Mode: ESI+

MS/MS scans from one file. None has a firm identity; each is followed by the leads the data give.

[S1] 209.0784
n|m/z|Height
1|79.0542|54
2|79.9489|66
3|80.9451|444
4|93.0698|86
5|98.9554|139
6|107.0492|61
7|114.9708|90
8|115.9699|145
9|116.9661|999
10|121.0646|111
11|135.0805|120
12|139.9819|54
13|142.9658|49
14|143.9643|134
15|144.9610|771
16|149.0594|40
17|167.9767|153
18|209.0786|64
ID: Fragments with one fitting formula: 93.0698 C7H9+, 79.0542 C6H7+.

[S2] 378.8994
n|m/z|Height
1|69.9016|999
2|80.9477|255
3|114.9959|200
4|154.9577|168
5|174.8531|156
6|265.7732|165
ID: Reads as inorganic or metal-containing ion. (p = 0.65)

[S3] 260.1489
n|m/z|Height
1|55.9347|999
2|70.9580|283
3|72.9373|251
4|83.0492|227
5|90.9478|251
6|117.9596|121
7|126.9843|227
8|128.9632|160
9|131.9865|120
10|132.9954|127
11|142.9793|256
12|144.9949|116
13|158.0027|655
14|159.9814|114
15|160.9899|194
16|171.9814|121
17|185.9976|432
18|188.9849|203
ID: Fragments with one fitting formula: 83.0492 C5H7O+.

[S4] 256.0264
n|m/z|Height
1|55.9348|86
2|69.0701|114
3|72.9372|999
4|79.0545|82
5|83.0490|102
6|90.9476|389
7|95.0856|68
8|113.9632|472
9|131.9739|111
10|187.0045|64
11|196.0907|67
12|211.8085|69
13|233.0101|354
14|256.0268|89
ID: Reads as inorganic or metal-containing ion. (p = 0.80)

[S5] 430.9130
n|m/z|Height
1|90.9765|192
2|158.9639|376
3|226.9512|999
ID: Reads as inorganic or metal-containing ion. (p = 0.80)

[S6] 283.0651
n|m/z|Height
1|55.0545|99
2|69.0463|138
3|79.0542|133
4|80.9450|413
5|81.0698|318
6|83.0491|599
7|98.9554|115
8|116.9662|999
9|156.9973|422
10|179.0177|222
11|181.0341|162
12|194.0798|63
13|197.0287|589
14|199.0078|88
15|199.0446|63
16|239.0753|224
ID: Mass differences fit CO2 to 239.0753. Fragments with one fitting formula: 83.0491 C5H7O+, 81.0698 C6H9+, 79.0542 C6H7+, 55.0545 C4H7+.

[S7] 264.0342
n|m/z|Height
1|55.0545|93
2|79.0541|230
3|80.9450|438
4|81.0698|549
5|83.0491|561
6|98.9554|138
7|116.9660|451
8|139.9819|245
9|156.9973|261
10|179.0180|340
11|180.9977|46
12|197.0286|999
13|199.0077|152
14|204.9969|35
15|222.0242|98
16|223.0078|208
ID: Fragments with one fitting formula: 83.0491 C5H7O+, 79.0541 C6H7+, 55.0545 C4H7+. Tentative formulas, best first: C8H10NO9+ (score 0.27, explains 79%).

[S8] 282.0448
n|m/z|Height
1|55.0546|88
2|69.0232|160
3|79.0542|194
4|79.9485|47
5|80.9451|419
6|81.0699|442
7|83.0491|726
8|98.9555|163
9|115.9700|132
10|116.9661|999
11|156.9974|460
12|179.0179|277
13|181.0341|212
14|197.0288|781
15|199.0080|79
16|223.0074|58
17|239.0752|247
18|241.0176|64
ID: Fragments with one fitting formula: 83.0491 C5H7O+, 81.0699 C6H9+, 79.0542 C6H7+, 55.0546 C4H7+.
